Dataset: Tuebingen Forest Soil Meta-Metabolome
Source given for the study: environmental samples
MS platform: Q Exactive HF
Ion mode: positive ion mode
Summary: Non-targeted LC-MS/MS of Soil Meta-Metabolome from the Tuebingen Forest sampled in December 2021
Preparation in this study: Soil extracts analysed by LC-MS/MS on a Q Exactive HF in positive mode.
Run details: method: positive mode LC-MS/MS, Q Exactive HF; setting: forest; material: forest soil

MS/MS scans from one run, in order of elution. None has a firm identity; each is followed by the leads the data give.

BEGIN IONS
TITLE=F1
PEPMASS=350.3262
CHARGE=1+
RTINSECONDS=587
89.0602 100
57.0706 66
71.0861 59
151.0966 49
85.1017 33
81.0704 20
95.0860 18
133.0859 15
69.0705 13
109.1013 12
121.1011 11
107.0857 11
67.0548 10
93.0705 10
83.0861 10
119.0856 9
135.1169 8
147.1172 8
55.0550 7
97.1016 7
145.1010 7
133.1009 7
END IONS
[M+NH4]+ of C19H40O4; a weak lead is 2-[2-(2-tridecoxyethoxy)ethoxy]ethanol, CCCCCCCCCCCCCOCCOCCOCCO or something close to it. Class: Organooxygen compounds.
Annotated peaks: m/z 151.0966 C6H15O4+ | m/z 119.0856 C9H11+ | m/z 109.1013 C8H13+ | m/z 107.0857 C8H11+ | m/z 97.1016 C7H13+ | m/z 95.0860 C7H11+ | m/z 93.0705 C7H9+ | m/z 85.1017 C6H13+ | m/z 83.0861 C6H11+ | m/z 81.0704 C6H9+ | m/z 71.0861 C5H11+ | m/z 69.0705 C5H9+ | m/z 67.0548 C5H7+ | m/z 57.0706 C4H9+ | m/z 55.0550 C4H7+
Possible structures for C19H40O4 [M+NH4]+ (probability): 2-[2-(2-tridecoxyethoxy)ethoxy]ethanol, CCCCCCCCCCCCCOCCOCCOCCO (0.41) | 2-[2-[2-(11-methyldodecoxy)ethoxy]ethoxy]ethanol, CC(C)CCCCCCCCCCOCCOCCOCCO (0.04) | something else (0.55)

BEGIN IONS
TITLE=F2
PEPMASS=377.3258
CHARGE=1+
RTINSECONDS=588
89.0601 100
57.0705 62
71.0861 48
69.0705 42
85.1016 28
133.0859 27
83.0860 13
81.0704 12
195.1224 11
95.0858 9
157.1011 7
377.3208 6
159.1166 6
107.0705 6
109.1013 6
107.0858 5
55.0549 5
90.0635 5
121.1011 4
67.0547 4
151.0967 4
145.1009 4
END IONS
[M+H]+ of C21H44O5; a weak lead is 2-[2-[2-(2-tridecoxyethoxy)ethoxy]ethoxy]ethanol, CCCCCCCCCCCCCOCCOCCOCCOCCO or something close to it. Class: Organooxygen compounds.
Annotated peaks: m/z 195.1224 C8H19O5+ | m/z 151.0967 C6H15O4+ | m/z 109.1013 C8H13+ | m/z 107.0858 C8H11+ | m/z 107.0705 C4H11O3+ | m/z 95.0858 C7H11+ | m/z 85.1016 C6H13+ | m/z 83.0860 C6H11+ | m/z 81.0704 C6H9+ | m/z 71.0861 C5H11+ | m/z 69.0705 C5H9+ | m/z 67.0547 C5H7+ | m/z 57.0705 C4H9+ | m/z 55.0549 C4H7+
Possible structures for C21H44O5 [M+H]+ (probability): 2-[2-[2-(2-tridecoxyethoxy)ethoxy]ethoxy]ethanol, CCCCCCCCCCCCCOCCOCCOCCOCCO (0.55) | something else (0.45)

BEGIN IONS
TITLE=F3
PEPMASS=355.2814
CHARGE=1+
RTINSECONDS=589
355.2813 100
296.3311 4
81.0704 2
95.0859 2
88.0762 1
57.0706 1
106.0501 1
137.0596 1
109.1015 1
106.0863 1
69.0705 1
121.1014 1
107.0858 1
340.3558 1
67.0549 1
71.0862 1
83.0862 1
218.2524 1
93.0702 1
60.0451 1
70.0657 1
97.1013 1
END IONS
Low-mass fragments fit 109.1015 C8H13+, 107.0858 C8H11+, 106.0863 C4H12NO2+, 106.0501 C3H8NO3+, 97.1013 C7H13+, 95.0859 C7H11+, 93.0702 C7H9+, 88.0762 C4H10NO+, 81.0704 C6H9+.
